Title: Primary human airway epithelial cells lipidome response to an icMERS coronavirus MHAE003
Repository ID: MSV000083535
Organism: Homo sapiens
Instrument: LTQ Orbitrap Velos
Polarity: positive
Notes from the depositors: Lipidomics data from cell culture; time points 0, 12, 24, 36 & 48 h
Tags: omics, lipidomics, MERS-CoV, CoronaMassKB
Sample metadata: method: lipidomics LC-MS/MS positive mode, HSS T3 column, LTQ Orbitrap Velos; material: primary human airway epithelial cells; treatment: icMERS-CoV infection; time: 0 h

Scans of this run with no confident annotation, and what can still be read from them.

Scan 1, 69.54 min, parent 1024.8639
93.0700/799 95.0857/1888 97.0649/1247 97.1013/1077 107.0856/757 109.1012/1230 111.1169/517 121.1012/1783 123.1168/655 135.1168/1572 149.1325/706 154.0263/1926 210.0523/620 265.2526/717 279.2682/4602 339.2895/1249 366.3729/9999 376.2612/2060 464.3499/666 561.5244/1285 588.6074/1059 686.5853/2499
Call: Small ions: 135.1168 C10H15+, 121.1012 C9H13+, 109.1012 C8H13+, 107.0856 C8H11+, 97.1013 C7H13+, 97.0649 C6H9O+, 95.0857 C7H11+, 93.0700 C7H9+.

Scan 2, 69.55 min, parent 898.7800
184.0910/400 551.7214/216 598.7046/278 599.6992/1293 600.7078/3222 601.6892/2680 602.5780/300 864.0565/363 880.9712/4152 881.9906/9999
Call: Ion formula C57H104NO6+; adduct and structure open. This scan alone may not settle the call. Much of the strong signal is not assigned to this ion.

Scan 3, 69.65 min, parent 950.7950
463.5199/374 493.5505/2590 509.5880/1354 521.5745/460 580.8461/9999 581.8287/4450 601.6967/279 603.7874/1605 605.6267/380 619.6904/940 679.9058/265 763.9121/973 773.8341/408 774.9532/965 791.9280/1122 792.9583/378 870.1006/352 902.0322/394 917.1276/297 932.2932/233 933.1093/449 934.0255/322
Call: Best ion formula, uncertain: C57H108NO9+. This scan alone may not settle the call. Much of the strong signal is not assigned to this ion.

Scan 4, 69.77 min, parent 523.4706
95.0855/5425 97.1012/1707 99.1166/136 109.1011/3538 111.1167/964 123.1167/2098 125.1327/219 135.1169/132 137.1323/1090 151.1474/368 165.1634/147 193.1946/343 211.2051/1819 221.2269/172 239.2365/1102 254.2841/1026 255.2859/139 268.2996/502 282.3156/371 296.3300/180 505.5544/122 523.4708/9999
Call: Best ion formula, uncertain: C33H63O4+.

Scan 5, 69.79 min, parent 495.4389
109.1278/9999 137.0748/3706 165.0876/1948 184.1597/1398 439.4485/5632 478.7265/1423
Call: Ion formula C31H59O4+; adduct and structure open. This scan alone may not settle the call.

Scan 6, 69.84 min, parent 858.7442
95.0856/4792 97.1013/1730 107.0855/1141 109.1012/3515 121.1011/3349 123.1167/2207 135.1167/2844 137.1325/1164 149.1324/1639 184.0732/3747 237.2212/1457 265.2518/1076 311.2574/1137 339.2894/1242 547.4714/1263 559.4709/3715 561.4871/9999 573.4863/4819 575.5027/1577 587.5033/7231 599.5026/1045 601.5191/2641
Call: Small ions: 149.1324 C11H17+, 137.1325 C10H17+, 135.1167 C10H15+, 123.1167 C9H15+, 121.1011 C9H13+, 109.1012 C8H13+, 97.1013 C7H13+, 95.0856 C7H11+.

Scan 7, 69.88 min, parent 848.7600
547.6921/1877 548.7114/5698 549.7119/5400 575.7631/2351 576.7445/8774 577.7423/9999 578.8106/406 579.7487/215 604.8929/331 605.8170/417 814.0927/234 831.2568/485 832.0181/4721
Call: Best ion formula, uncertain: C53H100NO6+. The selected precursor is its M+2 isotope peak.

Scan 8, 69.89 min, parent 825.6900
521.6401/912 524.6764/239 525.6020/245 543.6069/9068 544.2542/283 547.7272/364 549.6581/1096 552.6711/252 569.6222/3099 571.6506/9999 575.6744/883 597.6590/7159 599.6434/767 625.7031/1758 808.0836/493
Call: Ion formula C51H94NaO6+; adduct and structure open. This scan alone may not settle the call.

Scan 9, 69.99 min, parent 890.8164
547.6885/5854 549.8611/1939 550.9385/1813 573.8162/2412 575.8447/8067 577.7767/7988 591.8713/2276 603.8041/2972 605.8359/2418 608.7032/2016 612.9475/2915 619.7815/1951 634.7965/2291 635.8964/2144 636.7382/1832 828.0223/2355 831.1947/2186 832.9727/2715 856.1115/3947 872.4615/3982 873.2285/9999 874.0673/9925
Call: Best ion formula, uncertain: C56H108NO6+. This scan alone may not settle the call.

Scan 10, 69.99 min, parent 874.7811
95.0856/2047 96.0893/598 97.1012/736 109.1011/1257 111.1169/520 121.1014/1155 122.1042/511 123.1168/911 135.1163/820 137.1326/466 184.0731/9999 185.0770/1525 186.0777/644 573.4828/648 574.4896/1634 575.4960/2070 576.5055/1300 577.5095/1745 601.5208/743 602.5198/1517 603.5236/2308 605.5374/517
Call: Small ions: 135.1163 C10H15+, 123.1168 C9H15+, 121.1014 C9H13+, 111.1169 C8H15+, 109.1011 C8H13+, 97.1012 C7H13+, 95.0856 C7H11+.

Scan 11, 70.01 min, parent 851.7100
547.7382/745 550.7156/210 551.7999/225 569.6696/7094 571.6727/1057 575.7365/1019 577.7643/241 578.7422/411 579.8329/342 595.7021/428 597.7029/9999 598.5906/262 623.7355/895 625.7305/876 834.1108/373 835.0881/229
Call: Ion formula C53H96NaO6+; adduct and structure open. This scan alone may not settle the call.

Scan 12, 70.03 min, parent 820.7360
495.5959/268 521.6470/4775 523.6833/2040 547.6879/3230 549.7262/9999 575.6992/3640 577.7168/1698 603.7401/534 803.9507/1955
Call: Ion formula C51H98NO6+; adduct and structure open. This scan alone may not settle the call.

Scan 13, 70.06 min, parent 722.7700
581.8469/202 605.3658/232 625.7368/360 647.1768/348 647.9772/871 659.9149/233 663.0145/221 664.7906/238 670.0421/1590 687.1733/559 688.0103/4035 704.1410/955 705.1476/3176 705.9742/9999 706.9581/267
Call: Best ion formula, uncertain: C48H100NO2+. This scan alone may not settle the call. Much of the strong signal is not assigned to this ion.

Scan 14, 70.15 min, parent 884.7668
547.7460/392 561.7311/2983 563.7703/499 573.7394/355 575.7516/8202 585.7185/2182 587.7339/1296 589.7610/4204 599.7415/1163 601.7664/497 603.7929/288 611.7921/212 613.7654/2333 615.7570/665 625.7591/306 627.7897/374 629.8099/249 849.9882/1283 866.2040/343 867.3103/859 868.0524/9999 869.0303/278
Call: Best ion formula, uncertain: C56H102NO6+.

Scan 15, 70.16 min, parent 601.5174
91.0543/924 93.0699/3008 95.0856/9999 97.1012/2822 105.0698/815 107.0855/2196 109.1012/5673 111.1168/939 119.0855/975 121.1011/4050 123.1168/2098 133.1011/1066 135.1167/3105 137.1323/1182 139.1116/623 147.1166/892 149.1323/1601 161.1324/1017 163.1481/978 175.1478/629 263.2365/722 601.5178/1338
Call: Ion C39H69O4+, likely [M+H-H2O]+ of C39H70O5; structure open.

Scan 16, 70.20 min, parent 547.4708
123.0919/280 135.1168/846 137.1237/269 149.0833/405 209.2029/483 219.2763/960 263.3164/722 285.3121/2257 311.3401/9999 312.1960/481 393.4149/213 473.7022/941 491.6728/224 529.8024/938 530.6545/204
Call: Ion formula C35H63O4+; adduct and structure open. This scan alone may not settle the call.

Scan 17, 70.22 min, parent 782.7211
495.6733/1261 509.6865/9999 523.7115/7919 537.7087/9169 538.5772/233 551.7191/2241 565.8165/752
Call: Best ion formula, uncertain: C48H96NO6+.

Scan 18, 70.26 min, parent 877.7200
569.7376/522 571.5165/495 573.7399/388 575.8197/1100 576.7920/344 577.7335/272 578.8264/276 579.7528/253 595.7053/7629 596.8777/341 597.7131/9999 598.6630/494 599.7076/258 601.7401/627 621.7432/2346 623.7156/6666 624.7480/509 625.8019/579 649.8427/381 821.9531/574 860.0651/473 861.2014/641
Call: Best ion formula, uncertain: C55H98NaO6+. This scan alone may not settle the call.

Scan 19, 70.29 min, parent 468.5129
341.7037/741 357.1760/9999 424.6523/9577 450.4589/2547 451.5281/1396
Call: Ion formula C31H66NO+; adduct and structure open. This scan alone may not settle the call.

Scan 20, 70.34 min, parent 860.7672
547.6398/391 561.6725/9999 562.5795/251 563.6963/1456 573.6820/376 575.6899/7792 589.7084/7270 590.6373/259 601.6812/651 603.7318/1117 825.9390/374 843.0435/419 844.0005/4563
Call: Ion formula C54H102NO6+; adduct and structure open. This scan alone may not settle the call.

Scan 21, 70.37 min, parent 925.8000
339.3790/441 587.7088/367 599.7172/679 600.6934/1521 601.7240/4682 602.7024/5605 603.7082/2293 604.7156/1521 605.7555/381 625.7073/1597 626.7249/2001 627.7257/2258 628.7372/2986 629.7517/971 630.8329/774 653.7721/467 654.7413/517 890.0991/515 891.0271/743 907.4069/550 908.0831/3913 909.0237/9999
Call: Best ion formula, uncertain: C59H106NO6+. The selected precursor is its M+1 isotope peak.

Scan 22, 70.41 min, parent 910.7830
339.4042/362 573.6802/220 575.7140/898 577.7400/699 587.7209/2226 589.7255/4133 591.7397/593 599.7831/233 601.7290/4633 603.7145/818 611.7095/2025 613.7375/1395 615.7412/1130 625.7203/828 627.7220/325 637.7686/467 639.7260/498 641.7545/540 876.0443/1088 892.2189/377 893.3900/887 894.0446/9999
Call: Best ion formula, uncertain: C58H104NO6+.
